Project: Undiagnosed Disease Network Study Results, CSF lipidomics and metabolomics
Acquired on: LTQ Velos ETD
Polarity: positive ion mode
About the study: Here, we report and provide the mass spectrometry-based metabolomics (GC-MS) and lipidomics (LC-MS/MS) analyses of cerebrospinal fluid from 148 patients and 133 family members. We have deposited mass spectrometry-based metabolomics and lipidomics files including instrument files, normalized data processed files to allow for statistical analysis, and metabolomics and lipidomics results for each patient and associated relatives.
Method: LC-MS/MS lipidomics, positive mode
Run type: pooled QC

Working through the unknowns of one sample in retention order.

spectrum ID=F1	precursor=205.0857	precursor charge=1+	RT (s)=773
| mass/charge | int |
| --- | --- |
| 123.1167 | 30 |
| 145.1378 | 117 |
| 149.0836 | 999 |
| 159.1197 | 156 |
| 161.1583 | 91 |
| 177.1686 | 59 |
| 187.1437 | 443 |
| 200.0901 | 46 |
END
Tentative composition C12H13O3+. This scan alone may not settle the call. Much of the strong signal is not assigned to this ion.

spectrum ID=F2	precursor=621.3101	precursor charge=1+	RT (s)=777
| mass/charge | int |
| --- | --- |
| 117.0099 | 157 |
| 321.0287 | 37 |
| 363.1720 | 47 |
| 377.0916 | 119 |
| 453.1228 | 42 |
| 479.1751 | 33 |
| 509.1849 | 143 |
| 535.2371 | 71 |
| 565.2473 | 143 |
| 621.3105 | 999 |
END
Losses from the precursor: C4H8 to 565.2473. Ion C33H51O7P2+, likely [M+H]+ of C33H50O7P2; structure open. This scan alone may not settle the call.
Structure candidates for C33H50O7P2 [M+H]+, most likely first: CC(C)(C)c1ccc(OP2OCC3(CO2)COP(=O)(Oc2ccc(C(C)(C)C)cc2C(C)(C)C)OC3)c(C(C)(C)C)c1 0.26 | CC(C)(C)c1ccc(OP2(=O)OCC3(CO2)COP(=O)(c2ccc(C(C)(C)C)cc2C(C)(C)C)OC3)c(C(C)(C)C)c1 (in silico) 0.03 | not listed 0.71

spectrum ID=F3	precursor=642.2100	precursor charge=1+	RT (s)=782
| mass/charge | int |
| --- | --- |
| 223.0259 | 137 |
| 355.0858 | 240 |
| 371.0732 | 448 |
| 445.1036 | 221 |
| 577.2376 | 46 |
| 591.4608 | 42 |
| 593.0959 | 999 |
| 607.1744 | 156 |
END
Likely siloxane background ion. This scan alone may not settle the call.

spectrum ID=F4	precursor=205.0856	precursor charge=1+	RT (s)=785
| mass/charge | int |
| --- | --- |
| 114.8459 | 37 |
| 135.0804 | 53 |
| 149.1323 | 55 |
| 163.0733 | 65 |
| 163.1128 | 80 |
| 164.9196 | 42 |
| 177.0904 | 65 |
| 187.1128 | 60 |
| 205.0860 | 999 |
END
Losses from the precursor: CO to 177.0904. Fragments: 177.0904 C11H13O2+, 135.0804 C9H11O+. Tentative composition C12H13O3+.

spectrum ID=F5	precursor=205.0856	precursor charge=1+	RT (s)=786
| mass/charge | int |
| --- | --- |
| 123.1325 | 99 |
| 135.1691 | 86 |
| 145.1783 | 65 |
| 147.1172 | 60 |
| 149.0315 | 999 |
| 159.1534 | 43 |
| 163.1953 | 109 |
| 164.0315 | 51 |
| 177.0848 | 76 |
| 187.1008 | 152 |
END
Tentative composition C12H13O3+. May be an in-source fragment. Much of the strong signal is not assigned to this ion.

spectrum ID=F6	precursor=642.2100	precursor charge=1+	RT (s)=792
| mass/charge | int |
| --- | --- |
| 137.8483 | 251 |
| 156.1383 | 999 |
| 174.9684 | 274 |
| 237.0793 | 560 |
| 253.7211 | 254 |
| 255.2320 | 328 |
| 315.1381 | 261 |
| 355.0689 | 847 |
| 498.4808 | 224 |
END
Likely siloxane background ion. This scan alone may not settle the call.

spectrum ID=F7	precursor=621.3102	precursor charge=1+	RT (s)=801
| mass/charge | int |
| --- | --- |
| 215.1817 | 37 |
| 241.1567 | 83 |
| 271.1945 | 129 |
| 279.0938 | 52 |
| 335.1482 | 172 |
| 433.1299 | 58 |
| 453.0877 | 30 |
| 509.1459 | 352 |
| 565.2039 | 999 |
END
Composition C33H51O7P2+; not identified further. This scan alone may not settle the call. Much of the strong signal is not assigned to this ion.

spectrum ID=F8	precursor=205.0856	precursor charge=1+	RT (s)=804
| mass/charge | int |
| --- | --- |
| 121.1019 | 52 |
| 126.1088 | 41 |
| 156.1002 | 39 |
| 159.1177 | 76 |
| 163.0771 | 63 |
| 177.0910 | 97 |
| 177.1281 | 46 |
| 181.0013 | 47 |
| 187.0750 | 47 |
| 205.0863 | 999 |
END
Losses from the precursor: H2O to 187.0750, CO to 177.0910. Fragments: 187.0750 C12H11O2+, 177.0910 C11H13O2+, 121.1019 C9H13+. Tentative composition C12H13O3+.

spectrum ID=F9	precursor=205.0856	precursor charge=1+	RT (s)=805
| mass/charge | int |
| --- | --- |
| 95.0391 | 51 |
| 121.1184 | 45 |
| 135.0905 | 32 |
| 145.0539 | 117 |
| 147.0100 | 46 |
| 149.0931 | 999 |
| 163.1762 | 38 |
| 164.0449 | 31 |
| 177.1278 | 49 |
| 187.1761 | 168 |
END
Tentative composition C12H13O3+. This scan alone may not settle the call. Much of the strong signal is not assigned to this ion.

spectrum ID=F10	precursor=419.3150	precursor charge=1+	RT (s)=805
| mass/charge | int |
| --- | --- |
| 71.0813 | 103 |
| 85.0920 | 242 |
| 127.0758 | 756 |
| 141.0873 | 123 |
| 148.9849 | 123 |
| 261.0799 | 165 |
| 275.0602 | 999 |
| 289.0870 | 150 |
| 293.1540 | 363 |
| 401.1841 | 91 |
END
Composition C26H43O4+; not identified further. This scan alone may not settle the call. Much of the strong signal is not assigned to this ion.

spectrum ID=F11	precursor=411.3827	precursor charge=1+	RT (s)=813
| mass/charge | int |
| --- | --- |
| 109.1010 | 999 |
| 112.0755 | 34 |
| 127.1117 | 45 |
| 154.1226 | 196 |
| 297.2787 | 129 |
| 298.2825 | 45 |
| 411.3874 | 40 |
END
Fragment formulas: 297.2787 C19H37O2+, 127.1117 C8H15O+, 109.1010 C8H13+. Ion C26H51O3+, likely [M+H]+ of C26H50O3; structure open.

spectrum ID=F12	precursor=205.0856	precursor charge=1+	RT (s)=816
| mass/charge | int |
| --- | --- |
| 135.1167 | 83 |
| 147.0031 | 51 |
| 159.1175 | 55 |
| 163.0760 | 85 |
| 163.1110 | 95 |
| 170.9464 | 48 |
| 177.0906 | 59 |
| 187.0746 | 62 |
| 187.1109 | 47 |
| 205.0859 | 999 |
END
Losses from the precursor: H2O to 187.0746, CO to 177.0906, C2H2O to 163.0760. Fragments: 187.0746 C12H11O2+, 177.0906 C11H13O2+, 163.0760 C10H11O2+. Tentative composition C12H13O3+.

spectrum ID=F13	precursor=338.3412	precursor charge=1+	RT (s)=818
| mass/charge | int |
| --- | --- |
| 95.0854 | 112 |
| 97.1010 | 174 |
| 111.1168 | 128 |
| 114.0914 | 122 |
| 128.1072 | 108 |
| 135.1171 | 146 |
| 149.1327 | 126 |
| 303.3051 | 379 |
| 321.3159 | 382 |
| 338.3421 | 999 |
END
Losses from the precursor: NH3 to 321.3159, H2O + NH3 to 303.3051. Assigned ions: 321.3159 C22H41O+, 303.3051 C22H39+, 97.1010 C7H13+. Tentatively the lipid FA 22:1 amide (C22H43NO, [M+H]+).

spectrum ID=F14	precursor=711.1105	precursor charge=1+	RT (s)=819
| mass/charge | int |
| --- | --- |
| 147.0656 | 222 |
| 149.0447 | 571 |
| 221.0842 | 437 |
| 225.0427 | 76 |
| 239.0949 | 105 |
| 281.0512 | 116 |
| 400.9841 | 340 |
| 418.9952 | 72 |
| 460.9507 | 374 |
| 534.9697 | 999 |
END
Likely siloxane background ion.

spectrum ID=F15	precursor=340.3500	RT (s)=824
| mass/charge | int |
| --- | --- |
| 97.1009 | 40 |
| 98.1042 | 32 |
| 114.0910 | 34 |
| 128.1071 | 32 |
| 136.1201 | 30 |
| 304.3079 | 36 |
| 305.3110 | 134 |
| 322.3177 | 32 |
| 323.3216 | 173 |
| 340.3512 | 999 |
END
By mass alone: 97.1009 C7H13+.
